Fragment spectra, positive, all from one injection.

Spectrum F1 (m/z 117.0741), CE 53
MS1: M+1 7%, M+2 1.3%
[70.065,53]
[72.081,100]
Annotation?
Formula: undetermined. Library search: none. Retention 12.4 min.

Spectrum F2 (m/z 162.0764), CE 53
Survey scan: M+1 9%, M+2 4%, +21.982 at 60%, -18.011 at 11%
[69.034,5] (C4H5O+ (C2H7NO3 lost))
[70.065,75] (C4H8N+ (C2H4O4 lost))
[71.069,5]
[73.065,12] (C4H9O+ (C2H3NO3 lost))
[84.081,11] (C5H10N+ (CH2O4 lost))
[88.076,6] (C4H10NO+ (C2H2O3 lost))
[90.055,16] (C3H8NO2+ (C3H4O2 lost))
[98.060,7] (C5H8NO+ (CH2O2 + H2O lost))
[102.055,16] (C4H8NO2+ (C2H4O2 lost))
[102.091,38]
[116.071,100] (C5H10NO2+ (CH2O2 lost))
[117.055,5] (C5H9O3+ (CH3NO lost))
[117.074,6]
[126.092,4]
[162.076,9] (precursor)
Best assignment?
Tentative composition C6H12NO4+. This spectrum alone may not be enough to confirm it. Retention 12.4 min.

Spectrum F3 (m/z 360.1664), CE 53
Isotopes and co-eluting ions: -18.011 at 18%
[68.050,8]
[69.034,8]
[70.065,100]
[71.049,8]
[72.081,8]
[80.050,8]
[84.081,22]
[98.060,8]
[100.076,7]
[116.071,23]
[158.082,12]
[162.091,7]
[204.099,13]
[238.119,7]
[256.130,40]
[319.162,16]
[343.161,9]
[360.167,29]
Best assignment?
Low-mass fragments fit 158.082 C7H12NO3+, 116.071 C5H10NO2+, 100.076 C5H10NO+, 98.060 C5H8NO+, 84.081 C5H10N+, 80.050 C5H6N+, 72.081 C4H10N+, 71.049 C4H7O+, 70.065 C4H8N+, 69.034 C4H5O+, 68.050 C4H6N+. Commonly read as 84.081 (lysine or pipecolate immonium), 70.065 (proline immonium), though other structures fit. Formula: undetermined. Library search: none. Retention 12.3 min.

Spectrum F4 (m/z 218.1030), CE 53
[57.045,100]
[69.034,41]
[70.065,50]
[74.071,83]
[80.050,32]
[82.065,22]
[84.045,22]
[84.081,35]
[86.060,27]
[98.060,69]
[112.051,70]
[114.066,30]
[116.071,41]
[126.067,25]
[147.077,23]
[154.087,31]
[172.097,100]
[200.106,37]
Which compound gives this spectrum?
Losses from the precursor: CH2O2 to 172.097, CH2O2 + H2O to 154.087. Low-mass fragments fit 172.097 C8H14NO3+, 154.087 C8H12NO2+, 147.077 C5H11N2O3+, 126.067 C5H8N3O+, 116.071 C5H10NO2+, 114.066 C4H8N3O+, 112.051 C4H6N3O+, 98.060 C5H8NO+, 86.060 C4H8NO+, 84.081 C5H10N+, 84.045 C4H6NO+, 82.065 C5H8N+, 80.050 C5H6N+, 74.071 C2H8N3+, 70.065 C4H8N+, 69.034 C4H5O+, 57.045 C2H5N2+. Commonly read as 84.081 (lysine or pipecolate immonium), 84.045 (glutamate or glutamine fragment), 70.065 (proline immonium), though other structures fit. Formula: undetermined. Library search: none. The spectrum may be mixed. Retention 12.4 min.

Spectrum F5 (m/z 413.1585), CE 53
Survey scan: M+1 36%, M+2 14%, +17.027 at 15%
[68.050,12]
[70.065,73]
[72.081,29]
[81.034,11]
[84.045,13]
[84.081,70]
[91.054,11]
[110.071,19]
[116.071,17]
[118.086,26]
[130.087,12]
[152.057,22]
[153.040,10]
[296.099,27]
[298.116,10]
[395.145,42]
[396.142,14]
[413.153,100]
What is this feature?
Low-mass fragments fit 130.087 C6H12NO2+, 118.086 C5H12NO2+, 116.071 C5H10NO2+, 110.071 C5H8N3+, 91.054 C7H7+, 84.081 C5H10N+, 84.045 C4H6NO+, 81.034 C5H5O+, 72.081 C4H10N+, 70.065 C4H8N+, 68.050 C4H6N+. Commonly read as 110.071 (histidine immonium), 84.081 (lysine or pipecolate immonium), 84.045 (glutamate or glutamine fragment), though other structures fit. Formula: undetermined. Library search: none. Retention 12.3 min.

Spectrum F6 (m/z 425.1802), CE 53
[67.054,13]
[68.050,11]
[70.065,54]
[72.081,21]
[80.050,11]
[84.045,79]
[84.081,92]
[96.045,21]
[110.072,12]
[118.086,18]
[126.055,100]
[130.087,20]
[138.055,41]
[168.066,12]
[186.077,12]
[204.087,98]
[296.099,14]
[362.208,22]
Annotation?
Low-mass fragments fit 168.066 C8H10NO3+, 138.055 C7H8NO2+, 130.087 C6H12NO2+, 126.055 C6H8NO2+, 118.086 C5H12NO2+, 110.072 C5H8N3+, 96.045 C5H6NO+, 84.081 C5H10N+, 84.045 C4H6NO+, 80.050 C5H6N+, 72.081 C4H10N+, 70.065 C4H8N+, 68.050 C4H6N+, 67.054 C5H7+. Commonly read as 84.081 (lysine or pipecolate immonium), 84.045 (glutamate or glutamine fragment), 70.065 (proline immonium), though other structures fit. Formula: undetermined. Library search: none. The spectrum may be mixed. Retention 12.3 min.

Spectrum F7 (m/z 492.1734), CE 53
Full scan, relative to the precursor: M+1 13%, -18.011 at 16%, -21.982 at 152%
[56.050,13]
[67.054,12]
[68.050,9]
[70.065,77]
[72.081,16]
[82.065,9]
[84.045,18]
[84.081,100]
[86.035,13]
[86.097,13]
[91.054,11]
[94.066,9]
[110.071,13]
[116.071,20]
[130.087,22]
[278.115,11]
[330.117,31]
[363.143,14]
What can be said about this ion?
Low-mass fragments fit 130.087 C6H12NO2+, 116.071 C5H10NO2+, 110.071 C5H8N3+, 94.066 C6H8N+, 91.054 C7H7+, 86.097 C5H12N+, 84.081 C5H10N+, 84.045 C4H6NO+, 82.065 C5H8N+, 72.081 C4H10N+, 70.065 C4H8N+, 68.050 C4H6N+, 67.054 C5H7+, 56.050 C3H6N+. Commonly read as 84.081 (lysine or pipecolate immonium), 84.045 (glutamate or glutamine fragment), 70.065 (proline immonium), though other structures fit. Formula: undetermined. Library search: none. Retention 12.3 min.

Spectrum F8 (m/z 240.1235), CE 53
[58.065,10] (C3H8N+ (C9H10O4 lost))
[70.065,33] (C4H8N+ (C8H10O4 lost))
[80.050,6] (C5H6N+ (C7H12O4 lost))
[81.034,6] (C5H5O+ (C7H13NO3 lost))
[84.081,15] (C5H10N+ (C7H8O4 lost))
[91.054,6] (C7H7+ (C5H11NO4 lost))
[110.060,15] (C6H8NO+ (C6H10O3 lost))
[112.039,9] (C5H6NO2+ (C7H12O2 lost))
[120.081,18] (C8H10N+ (C4H8O4 lost))
[126.055,6] (C6H8NO2+ (C6H10O2 lost))
[126.066,10]
[134.097,9] (C9H12N+ (C3H6O4 lost))
[140.034,25] (C6H6NO3+ (C6H12O lost))
[141.055,5] (C7H9O3+ (C5H9NO lost))
[175.123,6]
[178.098,24]
[223.120,6] (C12H17NO3+•)
[240.123,100] (precursor)
Identity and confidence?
Tentative composition C12H18NO4+. Retention 12.5 min.

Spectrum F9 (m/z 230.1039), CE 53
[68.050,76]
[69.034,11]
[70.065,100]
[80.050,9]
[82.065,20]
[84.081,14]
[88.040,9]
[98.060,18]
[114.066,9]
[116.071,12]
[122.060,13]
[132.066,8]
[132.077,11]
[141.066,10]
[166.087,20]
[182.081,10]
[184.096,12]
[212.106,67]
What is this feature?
Losses from the precursor: C6H10O5 to 68.050. Low-mass fragments fit 132.066 C5H10NO3+, 122.060 C7H8NO+, 116.071 C5H10NO2+, 114.066 C4H8N3O+, 98.060 C5H8NO+, 88.040 C3H6NO2+, 84.081 C5H10N+, 82.065 C5H8N+, 80.050 C5H6N+, 70.065 C4H8N+, 69.034 C4H5O+, 68.050 C4H6N+. Commonly read as 70.065 (proline immonium), though other structures fit. Formula: undetermined. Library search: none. The spectrum may be mixed. Retention 12.4 min.

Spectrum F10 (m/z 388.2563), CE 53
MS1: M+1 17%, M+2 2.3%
[56.050,8] (C3H6N+)
[70.065,56] (C4H8N+)
[72.081,9] (C4H10N+)
[82.065,8] (C5H8N+)
[83.060,15] (C4H7N2+)
[84.045,37] (C4H6NO+)
[84.081,100] (C5H10N+)
[86.097,27] (C5H12N+)
[116.071,21] (C5H10NO2+)
[129.066,13] (C5H9N2O2+)
[129.103,19] (C6H13N2O+)
[130.087,33] (C6H12NO2+)
[147.113,20] (C6H15N2O2+)
[196.145,20] (C10H18N3O+ (C7H16N2O4 lost))
[197.129,14] (C10H17N2O2+ (C7H17N3O3 lost))
[370.245,20] (C17H32N5O4+ (H2O lost))
[371.228,33] (C17H31N4O5+ (NH3 lost))
[388.256,28] (precursor)
What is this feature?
C17H34N5O5+; most likely C17H33N5O5 as [M+H]+. No structure assigned. Likely class: Polypeptides. Retention 12.2 min.
Candidates for C17H33N5O5 [M+H]+, with the chance of each: glutaminylisoleucyllysine, CCC(C)C(NC(=O)C(N)CCC(N)=O)C(=O)NC(CCCCN)C(=O)O: 0.16 | glutaminylleucyllysine, CC(C)CC(NC(=O)C(N)CCC(N)=O)C(=O)NC(CCCCN)C(=O)O: 0.14 | not listed: 0.70

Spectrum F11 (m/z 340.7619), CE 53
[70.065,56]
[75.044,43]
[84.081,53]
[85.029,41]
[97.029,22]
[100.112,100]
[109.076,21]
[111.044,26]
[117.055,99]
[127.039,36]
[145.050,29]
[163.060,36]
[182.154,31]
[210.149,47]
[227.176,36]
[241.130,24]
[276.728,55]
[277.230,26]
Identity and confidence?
Low-mass fragments fit 127.039 C6H7O3+, 117.055 C5H9O3+, 111.044 C6H7O2+, 109.076 C6H9N2+, 100.112 C6H14N+, 97.029 C5H5O2+, 85.029 C4H5O2+, 84.081 C5H10N+, 75.044 C3H7O2+, 70.065 C4H8N+. Commonly read as 84.081 (lysine or pipecolate immonium), 70.065 (proline immonium), though other structures fit. Formula: undetermined. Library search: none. The spectrum may be mixed. Retention 12.3 min.

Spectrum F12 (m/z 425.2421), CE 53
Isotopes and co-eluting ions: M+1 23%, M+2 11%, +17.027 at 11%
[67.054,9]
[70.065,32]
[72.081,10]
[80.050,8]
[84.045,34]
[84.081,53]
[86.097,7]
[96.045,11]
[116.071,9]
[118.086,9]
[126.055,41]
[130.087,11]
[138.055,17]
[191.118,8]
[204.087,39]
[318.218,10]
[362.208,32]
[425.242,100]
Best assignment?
Low-mass fragments fit 138.055 C7H8NO2+, 130.087 C6H12NO2+, 126.055 C6H8NO2+, 118.086 C5H12NO2+, 116.071 C5H10NO2+, 96.045 C5H6NO+, 86.097 C5H12N+, 84.081 C5H10N+, 84.045 C4H6NO+, 80.050 C5H6N+, 72.081 C4H10N+, 70.065 C4H8N+, 67.054 C5H7+. Commonly read as 84.081 (lysine or pipecolate immonium), 84.045 (glutamate or glutamine fragment), 70.065 (proline immonium), though other structures fit. Formula: undetermined. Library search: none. Retention 12.4 min.

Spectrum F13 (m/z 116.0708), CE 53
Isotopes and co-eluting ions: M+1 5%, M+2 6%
[70.065,100] (C4H8N+ (CH2O2 lost))
[71.069,5]
[116.071,24] (precursor)
Annotation?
Likely Proline, O=C(O)C1CCCN1 or a close isomer (C5H9NO2, [M+H]+). Likely class: Carboxylic acids and derivatives. Retention 12.2 min.
Candidates for C5H9NO2 [M+H]+, with the chance of each: Proline, O=C(O)C1CCCN1: 0.46 | not listed: 0.54

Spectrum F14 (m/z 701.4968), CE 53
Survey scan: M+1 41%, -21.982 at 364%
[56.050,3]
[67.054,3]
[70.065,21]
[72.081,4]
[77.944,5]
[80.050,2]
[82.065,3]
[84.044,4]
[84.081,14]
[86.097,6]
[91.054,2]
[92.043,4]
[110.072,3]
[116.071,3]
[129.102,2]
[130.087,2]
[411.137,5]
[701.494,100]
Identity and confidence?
Low-mass fragments fit 130.087 C6H12NO2+, 129.102 C6H13N2O+, 116.071 C5H10NO2+, 110.072 C5H8N3+, 91.054 C7H7+, 86.097 C5H12N+, 84.081 C5H10N+, 84.044 C4H6NO+, 82.065 C5H8N+, 80.050 C5H6N+, 72.081 C4H10N+, 70.065 C4H8N+, 67.054 C5H7+, 56.050 C3H6N+. Commonly read as 86.097 (leucine or isoleucine immonium), 84.081 (lysine or pipecolate immonium), 84.044 (glutamate or glutamine fragment), though other structures fit. Formula: undetermined. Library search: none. Retention 12.4 min.

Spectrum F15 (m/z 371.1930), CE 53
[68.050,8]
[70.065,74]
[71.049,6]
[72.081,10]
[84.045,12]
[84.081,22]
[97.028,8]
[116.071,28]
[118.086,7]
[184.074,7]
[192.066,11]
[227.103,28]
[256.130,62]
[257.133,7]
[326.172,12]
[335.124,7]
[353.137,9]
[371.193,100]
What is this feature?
Tentative formulas, best first: C16H27N4O6+ (score 0.62, explains 89%). The first would be C16H26N4O6 as [M+H]+. Under C16H27N4O6+: fragments: 326.172 C15H24N3O5+, 256.130 C11H18N3O4+, 227.103 C10H15N2O4+, 192.066 C10H10NO3+, 118.086 C5H12NO2+, 116.071 C5H10NO2+, 97.028 C5H5O2+, 84.081 C5H10N+, 84.045 C4H6NO+, 72.081 C4H10N+, 71.049 C4H7O+, 70.065 C4H8N+, 68.050 C4H6N+. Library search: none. The spectrum may be mixed. Retention 12.4 min.

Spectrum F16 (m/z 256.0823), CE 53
[68.050,65] (C4H6N+ (C7H8O6 lost))
[70.065,95] (C4H8N+ (C7H6O6 lost))
[80.050,24] (C5H6N+ (C6H8O6 lost))
[84.045,28] (C4H6NO+ (C7H8O5 lost))
[84.081,46] (C5H10N+ (C6H4O6 lost))
[95.061,68]
[97.029,100] (C5H5O2+ (C6H9NO4 lost))
[124.040,37] (C6H6NO2+ (C5H8O4 lost))
[126.055,23] (C6H8NO2+ (C5H6O4 lost))
[127.039,25] (C6H7O3+ (C5H7NO3 lost))
[130.050,26] (C5H8NO3+ (C6H6O3 lost))
[138.055,52] (C7H8NO2+ (C4H6O4 lost))
[150.066,23]
[184.061,80] (C8H10NO4+ (C3H4O2 lost))
[196.072,96]
[209.093,22]
[210.090,67]
[238.070,34] (C11H12NO5+ (H2O lost))
Best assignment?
Tentative composition C11H14NO6+. The spectrum may be mixed. Retention 12.3 min.

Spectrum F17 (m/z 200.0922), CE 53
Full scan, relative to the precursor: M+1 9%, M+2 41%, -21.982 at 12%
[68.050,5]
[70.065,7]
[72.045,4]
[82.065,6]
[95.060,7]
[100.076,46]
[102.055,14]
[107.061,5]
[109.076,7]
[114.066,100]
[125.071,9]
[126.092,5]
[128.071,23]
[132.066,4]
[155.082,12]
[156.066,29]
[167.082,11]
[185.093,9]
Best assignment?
Tentative composition C9H14NO4+. Retention 12.3 min.

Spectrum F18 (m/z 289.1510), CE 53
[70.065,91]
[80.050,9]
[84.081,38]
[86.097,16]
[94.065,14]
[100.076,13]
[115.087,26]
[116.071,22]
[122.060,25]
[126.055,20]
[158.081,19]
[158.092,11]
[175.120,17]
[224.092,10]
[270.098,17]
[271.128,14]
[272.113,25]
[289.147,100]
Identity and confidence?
Low-mass fragments fit 158.092 C6H12N3O2+, 126.055 C6H8NO2+, 122.060 C7H8NO+, 116.071 C5H10NO2+, 115.087 C5H11N2O+, 100.076 C5H10NO+, 94.065 C6H8N+, 86.097 C5H12N+, 84.081 C5H10N+, 80.050 C5H6N+, 70.065 C4H8N+. Commonly read as 86.097 (leucine or isoleucine immonium), 84.081 (lysine or pipecolate immonium), 70.065 (proline immonium), though other structures fit. Tentative formulas, best first: C11H21N4O5+ (score 0.46, explains 91%). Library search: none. The spectrum may be mixed. Retention 12.2 min.

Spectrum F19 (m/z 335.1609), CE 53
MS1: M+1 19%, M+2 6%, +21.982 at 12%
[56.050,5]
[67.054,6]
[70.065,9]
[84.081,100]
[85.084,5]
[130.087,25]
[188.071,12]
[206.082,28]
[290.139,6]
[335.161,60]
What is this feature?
Tentative formulas, best first: C17H23N2O5+ (score 0.70, explains 86%). The first would be C17H22N2O5 as [M+H]+. Under C17H23N2O5+: fragment formulas: 290.139 C16H20NO4+, 206.082 C11H12NO3+, 188.071 C11H10NO2+, 130.087 C6H12NO2+, 84.081 C5H10N+, 70.065 C4H8N+, 67.054 C5H7+, 56.050 C3H6N+. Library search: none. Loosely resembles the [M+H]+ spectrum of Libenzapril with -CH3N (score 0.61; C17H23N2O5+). Retention 12.4 min.

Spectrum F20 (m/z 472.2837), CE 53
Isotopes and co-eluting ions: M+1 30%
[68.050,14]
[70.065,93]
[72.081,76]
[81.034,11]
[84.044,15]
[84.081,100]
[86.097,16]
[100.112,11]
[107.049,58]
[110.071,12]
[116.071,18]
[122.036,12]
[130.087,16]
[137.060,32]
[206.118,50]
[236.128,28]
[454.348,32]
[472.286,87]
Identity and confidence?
Low-mass fragments fit 137.060 C8H9O2+, 130.087 C6H12NO2+, 116.071 C5H10NO2+, 110.071 C5H8N3+, 107.049 C7H7O+, 100.112 C6H14N+, 86.097 C5H12N+, 84.081 C5H10N+, 84.044 C4H6NO+, 81.034 C5H5O+, 72.081 C4H10N+, 70.065 C4H8N+, 68.050 C4H6N+. Commonly read as 86.097 (leucine or isoleucine immonium), 84.081 (lysine or pipecolate immonium), 84.044 (glutamate or glutamine fragment), though other structures fit. Formula: undetermined. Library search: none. Retention 12.4 min.

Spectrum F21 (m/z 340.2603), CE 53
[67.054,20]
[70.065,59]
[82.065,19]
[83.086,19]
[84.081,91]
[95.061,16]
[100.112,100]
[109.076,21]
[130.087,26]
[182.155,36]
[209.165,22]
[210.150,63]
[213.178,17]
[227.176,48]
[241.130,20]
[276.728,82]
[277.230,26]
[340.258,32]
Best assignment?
Low-mass fragments fit 130.087 C6H12NO2+, 109.076 C6H9N2+, 100.112 C6H14N+, 95.061 C5H7N2+, 84.081 C5H10N+, 83.086 C6H11+, 82.065 C5H8N+, 70.065 C4H8N+, 67.054 C5H7+. Commonly read as 84.081 (lysine or pipecolate immonium), 70.065 (proline immonium), though other structures fit. Formula: undetermined. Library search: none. The spectrum may be mixed. Retention 12.3 min.

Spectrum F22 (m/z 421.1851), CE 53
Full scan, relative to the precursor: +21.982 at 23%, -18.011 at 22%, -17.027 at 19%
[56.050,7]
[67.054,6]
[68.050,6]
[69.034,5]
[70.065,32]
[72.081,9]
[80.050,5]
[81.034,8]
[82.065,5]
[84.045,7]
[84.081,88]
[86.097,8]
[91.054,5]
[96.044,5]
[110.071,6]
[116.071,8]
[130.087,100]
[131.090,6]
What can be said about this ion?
Low-mass fragments fit 130.087 C6H12NO2+, 116.071 C5H10NO2+, 110.071 C5H8N3+, 96.044 C5H6NO+, 86.097 C5H12N+, 84.081 C5H10N+, 84.045 C4H6NO+, 82.065 C5H8N+, 81.034 C5H5O+, 72.081 C4H10N+, 70.065 C4H8N+, 68.050 C4H6N+, 67.054 C5H7+, 56.050 C3H6N+. Commonly read as 84.081 (lysine or pipecolate immonium), 70.065 (proline immonium), though other structures fit. Formula: undetermined. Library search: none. Retention 12.3 min.

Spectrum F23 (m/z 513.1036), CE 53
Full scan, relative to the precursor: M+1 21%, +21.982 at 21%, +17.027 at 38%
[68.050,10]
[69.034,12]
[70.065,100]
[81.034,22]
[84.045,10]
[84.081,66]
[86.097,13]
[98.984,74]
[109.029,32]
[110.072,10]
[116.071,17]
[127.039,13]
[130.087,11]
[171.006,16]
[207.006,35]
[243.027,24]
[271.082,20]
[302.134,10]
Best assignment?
Low-mass fragments fit 130.087 C6H12NO2+, 127.039 C6H7O3+, 116.071 C5H10NO2+, 110.072 C5H8N3+, 109.029 C6H5O2+, 86.097 C5H12N+, 84.081 C5H10N+, 84.045 C4H6NO+, 81.034 C5H5O+, 70.065 C4H8N+, 69.034 C4H5O+, 68.050 C4H6N+. Commonly read as 84.081 (lysine or pipecolate immonium), 70.065 (proline immonium), though other structures fit. Formula: undetermined. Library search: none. Retention 12.4 min.

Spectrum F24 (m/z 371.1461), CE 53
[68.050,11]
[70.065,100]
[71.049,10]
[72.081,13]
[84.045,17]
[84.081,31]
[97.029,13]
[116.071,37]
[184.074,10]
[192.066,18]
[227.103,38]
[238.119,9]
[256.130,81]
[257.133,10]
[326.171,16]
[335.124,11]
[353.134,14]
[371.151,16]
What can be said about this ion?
Low-mass fragments fit 116.071 C5H10NO2+, 97.029 C5H5O2+, 84.081 C5H10N+, 84.045 C4H6NO+, 72.081 C4H10N+, 71.049 C4H7O+, 70.065 C4H8N+, 68.050 C4H6N+. Commonly read as 84.081 (lysine or pipecolate immonium), 84.045 (glutamate or glutamine fragment), 70.065 (proline immonium), though other structures fit. Formula: undetermined. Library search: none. The spectrum may be mixed. Retention 12.4 min.

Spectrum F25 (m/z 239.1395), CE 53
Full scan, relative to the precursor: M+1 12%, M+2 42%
[67.054,10] (C5H7+ (C7H12N2O3 lost))
[82.065,27] (C5H8N+ (C7H11NO3 lost))
[84.081,59] (C5H10N+ (C7H9NO3 lost))
[91.054,10] (C7H7+ (C5H12N2O3 lost))
[94.065,14] (C6H8N+ (C6H11NO3 lost))
[120.081,9] (C8H10N+ (C4H9NO3 lost))
[130.087,16] (C6H12NO2+ (C6H7NO lost))
[140.034,9] (C6H6NO3+ (C6H13N lost))
[148.112,66] (C10H14N+ (C2H5NO3 lost))
[149.116,8]
[166.123,9] (C10H16NO+ (C2H3NO2 lost))
[175.123,100] (C11H15N2+ (CH2O2 + H2O lost))
[176.127,12]
[192.066,11]
[193.134,16] (C11H17N2O+ (CH2O2 lost))
[211.145,81] (C11H19N2O2+ (CO lost))
[212.148,10]
[239.139,44] (precursor)
Best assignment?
Tentative composition C12H19N2O3+. Likely class: Carboxylic acids and derivatives. Retention 12.3 min.
Candidates for C12H18N2O3 [M+H]+, with the chance of each: 2-amino-6-(2-formyl-5-methylpyrrol-1-yl)hexanoic acid, Cc1ccc(C=O)n1CCCCC(N)C(=O)O (in silico): 0.19 | not listed: 0.81

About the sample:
Species named by the depositors: Mus musculus
Acquired on: Thermo Q Exactive Orbitrap
Sample: material: Feces; chromatography: HILIC; Merck SeQuant ZIC-pHILIC (150 x 2.1mm,5um)
Title: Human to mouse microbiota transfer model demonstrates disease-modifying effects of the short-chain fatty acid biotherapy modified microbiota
